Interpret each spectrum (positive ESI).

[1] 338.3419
- 55.054[0.37] = C4H7+
- 57.069[0.54] = C4H9+
- 71.084[0.36] = C5H11+
- 81.069[0.84] = C6H9+
- 83.085[0.87] = C6H11+
- 85.102[0.55] = C6H13+
- 95.085[0.64] = C7H11+
- 97.100[1.00] = C7H13+
- 107.084[0.33] = C8H11+
- 114.092[0.46] = C6H12NO+
- 121.100[0.34] = C9H13+
- 125.095[0.37] = C8H13O+
- 128.107[0.53] = C7H14NO+
- 149.132[0.48] = C11H17+ loss of C11H27NO
Interpretation: Likely the lipid FA 22:1 amide (C22H43NO, [M+H]+). Estimated probability 0.81. Elutes at 14.2 min.

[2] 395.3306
- 41.038[0.20] = C3H5+
- 43.053[0.12] = C3H7+
- 55.054[0.19] = C4H7+
- 57.069[0.16] = C4H9+
- 67.053[0.07] = C5H7+
- 69.069[1.00] = C5H9+
- 81.070[0.09] = C6H9+
- 83.085[0.10] = C6H11+
- 95.085[0.12] = C7H11+
- 105.071[0.06] = C8H9+
- 109.102[0.04] = C8H13+
- 133.101[0.06] = C10H13+
- 143.085[0.05] = C11H11+
- 157.100[0.11] = C12H13+
Interpretation: Ion C28H43O+, likely [M+H]+ of C28H42O; structure open. Estimated probability 0.78. Elutes at 14.0 min.
Candidates, with the chance of each: CC(C)C(C)C=CC(C)C1CC=C2C3=C(CCC21C)C1(C)CCC(O)CC1=CC3 as [M+H]+: 0.30; Cc1c2c(cc3c1CCC1(C)C3CCC1C(C)C=CC(C)C(C)C)CC(O)CC2 as [M+H]+: 0.08; Cerevisterol, CC(C)C(C)C=CC(C)C1CCC2C3=CC(O)C4(O)CC(O)CCC4(C)C3CCC21C as [M+H-2H2O]+: 0.05; something else: 0.57

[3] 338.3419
- 83.086[0.04] = C6H11+
- 84.081[0.04] = C5H10N+
- 85.101[0.09] = C6H13+
- 111.079[0.07]
- 111.117[0.02] = C8H15+
- 125.096[0.04] = C8H13O+
- 165.164[0.05] = C12H21+ loss of C10H23NO
- 167.142[0.02] = C11H19O+ loss of C11H25N
- 181.195[0.03] = C13H25+ loss of C9H19NO
- 209.188[0.02]
- 240.230[0.05] = C15H30NO+ loss of C7H14
- 303.304[0.21] = C22H39+ loss of H2O + NH3
- 321.316[0.12] = C22H41O+ loss of NH3
- 338.342[1.00] = C22H44NO+ precursor
Interpretation: A weak lead: FA 22:1 amide, C22H43NO, [M+H]+. Estimated probability 0.57. Elutes at 14.2 min.

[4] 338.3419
- 43.053[0.02] = C3H7+
- 57.069[0.02] = C4H9+
- 71.084[0.03] = C5H11+
- 81.070[0.04] = C6H9+
- 97.101[0.03] = C7H13+
- 99.117[0.02] = C7H15+
- 163.147[0.02] = C12H19+ loss of C10H25NO
- 170.152[0.05] = C10H20NO+ loss of C12H24
- 198.185[0.02] = C12H24NO+ loss of C10H20
- 254.248[0.02] = C16H32NO+ loss of C6H12
- 282.278[0.03] = C18H36NO+ loss of C4H8
- 303.303[0.14] = C22H39+ loss of H2O + NH3
- 321.315[0.14] = C22H41O+ loss of NH3
- 338.342[1.00] = C22H44NO+ precursor
Interpretation: A weak lead: FA 22:1 amide, C22H43NO, [M+H]+. Estimated probability 0.66. Elutes at 14.2 min.

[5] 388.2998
- 57.069[0.22] = C4H9+
- 79.053[0.30] = C6H7+
- 107.085[0.61] = C8H11+
- 109.100[0.32] = C8H13+
- 130.066[1.00] = C9H8N+
- 132.080[0.21] = C9H10N+
- 144.080[0.21] = C10H10N+
- 167.072[0.23]
- 172.111[0.82] = C12H14N+
- 180.080[0.30] = C13H10N+
- 182.095[0.47] = C13H12N+
- 186.130[0.26]
- 224.142[0.40] = C16H18N+ loss of C12H20
- 234.126[0.39] = C17H16N+ loss of C11H22
Interpretation: Ion formula C28H38N+; adduct and structure open. This scan alone may not settle the call. Estimated probability 0.96. Elutes at 13.9 min.

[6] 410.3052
- 55.054[0.65] = C4H7+
- 67.054[0.43] = C5H7+
- 69.070[1.00] = C5H9+
- 81.069[0.86] = C6H9+
- 83.048[0.37] = C5H7O+
- 95.086[0.60] = C7H11+
- 105.070[0.56] = C8H9+
- 107.085[0.40] = C8H11+
- 120.044[0.76] = C7H6NO+
- 134.096[0.35] = C9H12N+
- 137.096[0.39] = C9H13O+
- 148.077[0.39]
- 184.110[0.40]
- 194.095[0.35] = C14H12N+
Interpretation: Ion C27H40NO2+, likely [M+H]+ of C27H39NO2; structure open. This scan alone may not settle the call. Estimated probability 0.84. Elutes at 14.0 min.

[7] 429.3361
- 41.038[0.33] = C3H5+
- 55.053[0.31] = C4H7+
- 57.032[0.16] = C3H5O+
- 69.069[1.00] = C5H9+
- 70.073[0.19]
- 81.070[0.37] = C6H9+
- 91.055[0.19] = C7H7+
- 97.100[0.17] = C7H13+
- 98.975[0.16]
- 121.064[0.28] = C8H9O+
- 128.060[0.16]
- 145.099[0.20]
- 164.084[0.19]
- 184.114[0.19]
Interpretation: Tentative composition C28H45O3+. Estimated probability 0.83. Elutes at 14.0 min.

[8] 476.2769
- 124.087[0.05]
- 157.046[0.02] = C5H10NaO4+
- 185.041[0.05]
- 185.066[0.01]
- 186.052[0.04] = C9H9NNaO2+
- 270.111[0.06]
- 346.181[0.03]
- 373.174[0.06] = C23H26NaO3+ loss of C5H13NO
- 390.208[0.11]
- 390.276[0.01] = C25H37NNaO+ loss of C3H2O3
- 458.269[0.09] = C28H37NNaO3+ loss of H2O
- 458.338[0.01]
- 476.276[1.00] = C28H39NNaO4+ precursor
Interpretation: Tentative composition C28H39NNaO4+. Another ion of the same compound would help confirm this. Estimated probability 0.57. Elutes at 14.2 min.

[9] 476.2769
- 145.101[0.10] = C11H13+
- 157.048[0.10] = C7H9O4+
- 157.085[0.01]
- 157.831[0.02]
- 159.078[0.08] = C9H12NaO+
- 160.088[0.02]
- 185.044[0.25]
- 185.970[0.05]
- 211.004[0.15]
- 362.181[0.07]
- 380.254[0.08] = C23H35NNaO2+ loss of C5H4O2
- 390.203[0.15]
- 473.895[0.08]
- 476.278[1.00] = C28H39NNaO4+ precursor
Interpretation: Tentative composition C28H39NNaO4+. Another ion of the same compound would help confirm this. Estimated probability 0.76. Elutes at 14.1 min.

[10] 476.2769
- 123.116[0.11] = C9H15+
- 157.030[0.06]
- 157.052[0.05]
- 184.038[0.11] = C11H6NO2+
- 185.043[0.07]
- 225.077[0.09]
- 237.995[0.04]
- 255.171[0.08] = C16H24NaO+
- 346.180[0.08]
- 350.235[0.06]
- 390.205[0.11]
- 458.264[0.06] = C28H37NNaO3+ loss of H2O
- 473.397[0.04]
- 476.276[1.00] = C28H39NNaO4+ precursor
Interpretation: Tentative composition C28H39NNaO4+. Another ion of the same compound would help confirm this. Estimated probability 0.70. Elutes at 14.1 min.

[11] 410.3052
- 69.069[0.10] = C5H9+
- 81.069[0.27] = C6H9+
- 95.085[0.29] = C7H11+
- 106.064[0.29] = C7H8N+
- 107.084[0.12] = C8H11+
- 119.085[0.11] = C9H11+
- 120.045[1.00] = C7H6NO+
- 121.100[0.15] = C9H13+
- 133.102[0.20] = C10H13+
- 144.080[0.13] = C10H10N+
- 145.102[0.14] = C11H13+
- 173.132[0.10] = C13H17+
- 184.110[0.12] = C13H14N+
- 201.163[0.13] = C15H21+
Interpretation: Tentative composition C27H40NO2+. Estimated probability 0.61. Elutes at 14.1 min.

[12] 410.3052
- 67.054[0.16] = C5H7+
- 81.069[0.11] = C6H9+
- 92.049[0.16] = C6H6N+
- 93.070[0.18] = C7H9+
- 95.085[0.25] = C7H11+
- 105.068[0.17]
- 106.065[1.00] = C7H8N+
- 118.064[0.10] = C8H8N+
- 119.085[0.30] = C9H11+
- 120.044[0.77] = C7H6NO+
- 121.100[0.11] = C9H13+
- 135.115[0.10]
- 160.114[0.10]
- 173.132[0.12] = C13H17+
Interpretation: Ion C27H40NO2+, likely [M+H]+ of C27H39NO2; structure open. This scan alone may not settle the call. Estimated probability 0.86. Elutes at 14.1 min.

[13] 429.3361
- 69.069[0.08] = C5H9+
- 71.049[0.08] = C4H7O+
- 123.116[0.06] = C9H15+
- 125.132[0.06] = C9H17+
- 135.116[0.10] = C10H15+
- 147.118[0.05] = C11H15+
- 177.125[0.08]
- 179.107[0.06] = C11H15O2+
- 195.176[0.07]
- 233.150[0.08]
- 269.188[0.11] = C19H25O+ loss of C9H20O2
- 393.318[0.08]
- 411.326[0.22] = C28H43O2+ loss of H2O
- 429.333[1.00] = C28H45O3+ precursor
Interpretation: Ion C28H45O3+, likely [M+H]+ of C28H44O3; structure open. Estimated probability 0.85. Elutes at 14.0 min.
Candidates for C28H44O3 [M+H]+, with the chance of each: Ergosterol peroxide, CC(C)C(C)C=CC(C)C1CCC2C1(C)CCC1C23C=CC2(CC(O)CCC12C)OO3: 0.46; 3beta,5alpha-dihydroxyergosta-7,22-dien-6-one, CC(C)C(C)C=CC(C)C1CCC2C3=CC(=O)C4(O)CC(O)CCC4(C)C3CCC21C: 0.09; CC(C)C(C)C=CC(C)C1CCC(=O)C23CC(=O)C4CC(O)CCC4(C)C2CCC13C: 0.04; Gibberoketosterol c, C=C(C=CC(C)C1CCC2C3CC(=O)C4CC(O)CC(O)C4(C)C3CCC12C)C(C)C: 0.04; CC(C)C(C)C=CC(C)C1CCC2C3C4=CC5(CC(O)CCC5(C)C3CCC12C)OO4: 0.03; something else: 0.34

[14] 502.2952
- 161.056[0.03]
- 171.065[0.02]
- 196.110[0.04]
- 214.122[1.00] = C14H16NO+
- 231.137[0.31] = C15H19O2+
- 271.166[0.03]
- 289.178[0.09] = C18H25O3+
- 444.253[0.10] = C29H34NO3+ loss of C3H6O
- 461.259[0.02]
- 502.294[0.85] = C32H40NO4+ precursor
Interpretation: Tentative composition C32H40NO4+. Estimated probability 0.72. Elutes at 13.9 min.

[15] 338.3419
- 43.053[0.22] = C3H7+
- 57.070[1.00] = C4H9+
- 69.070[0.58] = C5H9+
- 71.085[0.26] = C5H11+
- 81.070[0.49] = C6H9+
- 83.085[0.94] = C6H11+
- 85.101[0.25] = C6H13+
- 93.069[0.22] = C7H9+
- 95.085[0.39] = C7H11+
- 97.101[0.61] = C7H13+
- 100.075[0.34] = C5H10NO+
- 121.100[0.31] = C9H13+
- 321.317[0.29] = C22H41O+ loss of NH3
- 338.342[0.26] = C22H44NO+ precursor
Interpretation: Ion C22H44NO+, likely [M+H]+ of C22H43NO; structure open. Estimated probability 0.90. Elutes at 14.1 min.

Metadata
Source: Aspergillus section Flavi
MS platform: Agilent Quadrupole Time-of-Flight LC/MS
Study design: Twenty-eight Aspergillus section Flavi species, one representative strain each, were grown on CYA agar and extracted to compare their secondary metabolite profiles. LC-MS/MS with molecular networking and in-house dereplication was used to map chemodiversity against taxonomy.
Time: 7 days
Medium: Czapek yeast agar (CYA)
Extract: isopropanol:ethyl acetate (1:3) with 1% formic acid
Material: agar culture plugs
Project: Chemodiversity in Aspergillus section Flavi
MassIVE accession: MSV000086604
